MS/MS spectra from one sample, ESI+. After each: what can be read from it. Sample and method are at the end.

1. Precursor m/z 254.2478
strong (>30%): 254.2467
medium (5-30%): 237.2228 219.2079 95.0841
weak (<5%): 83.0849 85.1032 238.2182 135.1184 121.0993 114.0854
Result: The ion is C16H32NO+. Eluted at 400 s.

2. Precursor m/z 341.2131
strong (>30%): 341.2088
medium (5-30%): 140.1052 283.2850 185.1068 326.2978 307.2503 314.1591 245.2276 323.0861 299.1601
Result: Ion formula probably C22H29O3+. A better scan would help confirm this. Eluted at 398 s.

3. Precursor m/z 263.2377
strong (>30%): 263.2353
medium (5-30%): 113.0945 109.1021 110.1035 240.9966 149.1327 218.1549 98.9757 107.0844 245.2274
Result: Ion formula probably C18H31O+. Eluted at 406 s.

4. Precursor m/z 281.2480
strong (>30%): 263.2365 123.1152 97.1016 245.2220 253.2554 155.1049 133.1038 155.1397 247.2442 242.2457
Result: The ion is C18H33O2+. Some main peaks are unassigned, so the spectrum may be mixed. Eluted at 399 s.

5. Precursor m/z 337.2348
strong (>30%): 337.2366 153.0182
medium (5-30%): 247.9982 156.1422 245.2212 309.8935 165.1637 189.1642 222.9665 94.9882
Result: Ion formula probably C18H34NaO4+. A better scan would help confirm this. Eluted at 405 s.

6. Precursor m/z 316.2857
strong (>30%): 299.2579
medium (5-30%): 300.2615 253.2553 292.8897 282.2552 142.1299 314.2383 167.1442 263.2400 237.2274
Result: Likely formula C18H34O3 ([M+NH4]+, ion C18H38NO3+). Estimated probability 0.81. Eluted at 396 s.
Structure candidates for C18H34O3 [M+NH4]+, most likely first: FA 18:1+1O, CCCCCCCCC1OC1CCCCCCCC(=O)O: 0.44 | 12-Oxooctadecanoic acid, CCCCCCC(=O)CCCCCCCCCCC(=O)O: 0.11 | 10-Oxooctadecanoic acid, CCCCCCCCC(=O)CCCCCCCCC(=O)O: 0.07 | not listed: 0.38
Fragment ions: 299.2579 C18H35O3+ (NH3 lost)

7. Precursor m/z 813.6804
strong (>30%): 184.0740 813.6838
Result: Tentatively the lipid SM 42:2;O2 (C47H93N2O6P, [M+H]+). A better scan would help confirm this. Estimated probability 0.63. Eluted at 405 s.
Fragment ions: 184.0740 C5H15NO4P+ | 813.6838 C47H94N2O6P+ (precursor)

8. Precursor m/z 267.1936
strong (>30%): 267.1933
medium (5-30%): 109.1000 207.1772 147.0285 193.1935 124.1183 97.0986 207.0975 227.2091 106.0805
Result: Ion formula probably C14H28NaO3+. Eluted at 398 s.

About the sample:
Sample origin: Homo sapiens
Mass spectrometer: maXis
Preparation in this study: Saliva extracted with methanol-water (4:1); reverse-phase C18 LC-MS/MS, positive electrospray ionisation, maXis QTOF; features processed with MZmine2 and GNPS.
Sample: extract: methanol-water (4:1); method: C18 reverse phase, ESI positive, maXis; material: saliva; clinical group: severe dental caries; dentition stage: Mixed
Dataset: Children Saliva
Keywords: Saliva Childhood Caries Health
